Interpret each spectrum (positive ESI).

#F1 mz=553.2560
57.0701 7 C4H9+
83.0836 5
110.1018 2
145.0644 10 C10H9O+
161.0947 8 C11H13O+
209.1530 6 C13H21O2+
285.7456 2
325.7501 2
419.1814 21
553.2556 100 precursor
C33H38NaO6+; most likely C33H38O6 as [M+Na]+. No structure assigned. This ion alone may not settle the call. (p = 0.73). Elutes at 289 s.

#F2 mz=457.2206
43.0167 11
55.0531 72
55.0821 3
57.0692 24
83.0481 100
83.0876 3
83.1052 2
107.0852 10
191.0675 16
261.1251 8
Low-mass fragments fit 107.0852 C8H11+, 57.0692 C4H9+, 55.0531 C4H7+, 43.0167 C2H3O+. Tentative formulas, best first: C24H34NaO7+, score 0.16. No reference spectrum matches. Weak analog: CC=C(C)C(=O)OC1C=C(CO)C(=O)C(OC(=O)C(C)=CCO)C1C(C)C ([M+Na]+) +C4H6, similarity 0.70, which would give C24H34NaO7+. Elutes at 287 s.

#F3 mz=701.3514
71.0859 47 C5H11+
83.0479 41 C5H7O+
143.0848 48 C11H11+
161.0956 46 C11H13O+
185.0958 68 C13H13O+
189.0920 80
213.0907 48 C14H13O2+
231.1011 100 C14H15O3+
277.1082 42
337.1785 65 C22H25O3+
C36H54NaO12+; most likely C36H54O12 as [M+Na]+. No structure assigned. This scan alone may not settle the call. (p = 0.86). Elutes at 288 s.
Ranked candidates for C36H54O12 [M+Na]+: 0.06 CC=C(C)C(=O)OC1C(C)=C2C(C1OC(=O)CCCCC(C)CC)C(C)(OC(C)=O)CC(OC(=O)C(C)CC)C1(O)C2OC(=O)C1(C)O; 0.06 CC=C(C)C(=O)OC1C(C)=C2C(C1OC(=O)CCCCCCC)C(C)(OC(C)=O)CC(O)C1(OC(=O)CCCCC)C2OC(=O)C1(C)O; 0.04 CC=C(C)C(=O)OC1C(C)=C2C(C1OC(=O)CCCCCCC)C(C)(OC(=O)CCC)CC(OC(=O)CCC)C1(O)C2OC(=O)C1(C)O; 0.84 other

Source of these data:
Organism or sample type: Thapsia garganica
Preparation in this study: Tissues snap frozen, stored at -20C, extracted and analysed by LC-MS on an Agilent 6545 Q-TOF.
Data set: Thapsia Chemical Defense
Keywords: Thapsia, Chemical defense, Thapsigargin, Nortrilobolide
